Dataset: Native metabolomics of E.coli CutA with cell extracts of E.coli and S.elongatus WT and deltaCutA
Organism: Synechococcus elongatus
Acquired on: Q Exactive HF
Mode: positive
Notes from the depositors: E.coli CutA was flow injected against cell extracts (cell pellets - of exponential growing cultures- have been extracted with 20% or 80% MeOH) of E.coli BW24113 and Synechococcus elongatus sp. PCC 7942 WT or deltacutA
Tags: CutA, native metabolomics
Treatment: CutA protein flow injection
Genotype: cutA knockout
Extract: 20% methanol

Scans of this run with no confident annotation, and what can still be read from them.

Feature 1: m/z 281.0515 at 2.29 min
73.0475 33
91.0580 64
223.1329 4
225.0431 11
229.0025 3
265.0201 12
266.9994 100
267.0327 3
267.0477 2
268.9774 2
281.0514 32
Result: Likely siloxane background ion.

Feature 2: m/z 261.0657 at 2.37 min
84.0451 44 C4H6NO+
86.0608 3
86.0970 100 C5H12N+
130.0502 14 C5H8NO3+
132.1022 45
142.0501 4 C6H8NO3+
169.0860 2
198.1127 15
244.1183 9
Result: Best ion formula, uncertain: C8H13N4O4S+. This spectrum alone may not be enough to confirm it.
Ranked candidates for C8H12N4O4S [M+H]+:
CON=C(C(=O)NCC(O)O)c1csc(N)n1: 13%
something else: 87%

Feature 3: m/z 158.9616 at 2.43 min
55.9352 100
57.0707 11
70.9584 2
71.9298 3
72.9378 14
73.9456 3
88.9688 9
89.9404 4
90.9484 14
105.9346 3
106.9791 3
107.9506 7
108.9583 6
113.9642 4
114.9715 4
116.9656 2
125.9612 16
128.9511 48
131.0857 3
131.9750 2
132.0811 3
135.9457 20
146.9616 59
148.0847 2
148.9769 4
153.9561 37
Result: Likely inorganic or metal-containing ion.

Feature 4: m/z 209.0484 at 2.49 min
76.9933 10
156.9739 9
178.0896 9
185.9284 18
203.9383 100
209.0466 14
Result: Likely inorganic or metal-containing ion. A better scan would help confirm this.

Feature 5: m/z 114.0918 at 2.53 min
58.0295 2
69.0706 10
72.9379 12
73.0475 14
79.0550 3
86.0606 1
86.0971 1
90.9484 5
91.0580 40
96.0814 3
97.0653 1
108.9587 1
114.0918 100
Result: Composition C6H12NO+; not identified further.

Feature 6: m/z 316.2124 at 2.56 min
62.0609 7 C2H8NO+
79.8761 3
81.0706 5 C6H9+
84.0811 6 C5H10N+
102.0919 100 C5H12NO+
115.0397 5 C5H7O3+
123.1173 27 C9H15+
128.1077 6 C7H14NO+
210.0532 3
227.9507 4
316.2124 21 precursor
Result: Likely formula C16H29NO5 ([M+H]+, ion C16H30NO5+).
Ranked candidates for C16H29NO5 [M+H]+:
COC(=O)CCC(=O)OCCN1C(C)(C)CC(O)CC1(C)C: 11%
CC1(C)CC(OC(=O)CCCC(=O)O)CC(C)(C)N1CCO (in silico): 3%
COC(=O)CCC(=O)OC1CC(C)(C)N(CCO)C(C)(C)C1 (in silico): 3%
something else: 83%

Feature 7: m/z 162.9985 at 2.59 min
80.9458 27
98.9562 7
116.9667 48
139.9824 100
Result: Likely inorganic or metal-containing ion.

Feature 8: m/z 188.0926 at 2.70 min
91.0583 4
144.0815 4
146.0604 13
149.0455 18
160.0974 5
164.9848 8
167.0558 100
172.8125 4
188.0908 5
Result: Likely siloxane background ion.
